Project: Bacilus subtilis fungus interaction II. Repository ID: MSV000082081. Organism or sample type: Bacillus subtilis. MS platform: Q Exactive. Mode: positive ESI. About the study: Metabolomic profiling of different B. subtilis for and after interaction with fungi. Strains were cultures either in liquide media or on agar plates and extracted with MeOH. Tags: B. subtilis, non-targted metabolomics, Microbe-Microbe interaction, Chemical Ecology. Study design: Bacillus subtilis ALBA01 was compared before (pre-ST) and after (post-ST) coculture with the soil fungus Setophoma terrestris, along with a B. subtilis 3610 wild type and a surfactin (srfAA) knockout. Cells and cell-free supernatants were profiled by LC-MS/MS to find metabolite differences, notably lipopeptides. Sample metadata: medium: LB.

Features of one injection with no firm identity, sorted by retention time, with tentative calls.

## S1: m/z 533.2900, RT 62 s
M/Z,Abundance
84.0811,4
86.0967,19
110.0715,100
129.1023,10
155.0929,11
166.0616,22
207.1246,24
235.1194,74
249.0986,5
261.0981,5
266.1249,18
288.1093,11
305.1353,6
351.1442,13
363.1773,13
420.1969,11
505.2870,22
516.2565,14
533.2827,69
By mass alone: 155.0929 C6H11N4O+, 110.0715 C5H8N3+, 86.0967 C5H12N+. Often a marker: 110.0715 (histidine immonium), 86.0967 (leucine or isoleucine immonium); isomers are possible.

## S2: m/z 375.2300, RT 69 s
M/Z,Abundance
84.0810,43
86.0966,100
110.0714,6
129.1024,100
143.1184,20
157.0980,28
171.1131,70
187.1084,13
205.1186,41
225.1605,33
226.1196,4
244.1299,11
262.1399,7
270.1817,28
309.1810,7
By mass alone: 143.1184 C7H15N2O+, 129.1024 C6H13N2O+, 110.0714 C5H8N3+, 86.0966 C5H12N+, 84.0810 C5H10N+. Often a marker: 86.0966 (leucine or isoleucine immonium), 84.0810 (lysine or pipecolate immonium); isomers are possible.

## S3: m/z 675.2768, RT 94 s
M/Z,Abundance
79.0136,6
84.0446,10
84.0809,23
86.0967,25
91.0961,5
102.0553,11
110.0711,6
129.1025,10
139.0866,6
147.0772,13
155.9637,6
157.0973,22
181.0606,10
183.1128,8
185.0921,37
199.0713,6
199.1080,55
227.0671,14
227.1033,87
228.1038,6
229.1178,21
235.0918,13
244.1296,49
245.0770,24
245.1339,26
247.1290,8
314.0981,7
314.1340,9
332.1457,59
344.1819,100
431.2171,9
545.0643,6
By mass alone: 157.0973 C7H13N2O2+, 129.1025 C6H13N2O+, 110.0711 C5H8N3+, 102.0553 C4H8NO2+, 86.0967 C5H12N+, 84.0809 C5H10N+, 84.0446 C4H6NO+. Often a marker: 86.0967 (leucine or isoleucine immonium), 84.0809 (lysine or pipecolate immonium); isomers are possible.

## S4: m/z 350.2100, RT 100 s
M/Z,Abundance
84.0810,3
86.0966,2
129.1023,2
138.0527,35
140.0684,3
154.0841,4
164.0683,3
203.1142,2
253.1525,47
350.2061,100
By mass alone: 86.0966 C5H12N+, 84.0810 C5H10N+.

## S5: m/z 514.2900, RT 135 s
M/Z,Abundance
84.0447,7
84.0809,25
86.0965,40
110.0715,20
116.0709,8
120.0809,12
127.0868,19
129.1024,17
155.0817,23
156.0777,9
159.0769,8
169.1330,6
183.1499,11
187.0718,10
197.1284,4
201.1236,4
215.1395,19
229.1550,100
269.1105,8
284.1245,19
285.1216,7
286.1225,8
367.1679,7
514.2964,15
By mass alone: 159.0769 C6H11N2O3+, 155.0817 C7H11N2O2+, 129.1024 C6H13N2O+, 127.0868 C6H11N2O+, 120.0809 C8H10N+, 116.0709 C5H10NO2+, 110.0715 C5H8N3+, 86.0965 C5H12N+, 84.0809 C5H10N+, 84.0447 C4H6NO+. Often a marker: 110.0715 (histidine immonium), 86.0965 (leucine or isoleucine immonium), 84.0809 (lysine or pipecolate immonium); isomers are possible. Ranked ion formulas (unconfirmed): C26H41N3NaO6+ (97% of fragment height).

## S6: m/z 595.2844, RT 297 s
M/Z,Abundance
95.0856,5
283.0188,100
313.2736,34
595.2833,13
Likely the lipid LPI 16:0 (C25H49O12P, [M+Na]+). Estimated probability 0.84.
Peak assignments: 595.2833 C25H49NaO12P+ (precursor); 313.2736 C19H37O3+; 283.0188 C6H13NaO9P+; 95.0856 C7H11+

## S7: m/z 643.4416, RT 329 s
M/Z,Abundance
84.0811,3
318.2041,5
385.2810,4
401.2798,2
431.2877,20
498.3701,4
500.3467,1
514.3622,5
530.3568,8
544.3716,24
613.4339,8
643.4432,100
Ion formula probably C34H60N4NaO6+. Estimated probability 0.81.
Peak assignments: 643.4432 C34H60N4NaO6+ (precursor); 613.4339 C33H58N4NaO5+ (CH2O lost); 544.3716 C29H51N3NaO5+ (C5H9NO lost); 530.3568 C28H49N3NaO5+; 514.3622 C28H49N3NaO4+; 500.3467 C27H47N3NaO4+; 84.0811 C5H10N+

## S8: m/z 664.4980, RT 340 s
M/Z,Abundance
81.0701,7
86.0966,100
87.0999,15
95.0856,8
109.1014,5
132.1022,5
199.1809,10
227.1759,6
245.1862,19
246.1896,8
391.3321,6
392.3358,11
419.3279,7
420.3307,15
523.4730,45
By mass alone: 109.1014 C8H13+, 95.0856 C7H11+, 86.0966 C5H12N+, 81.0701 C6H9+. Often a marker: 86.0966 (leucine or isoleucine immonium); isomers are possible.
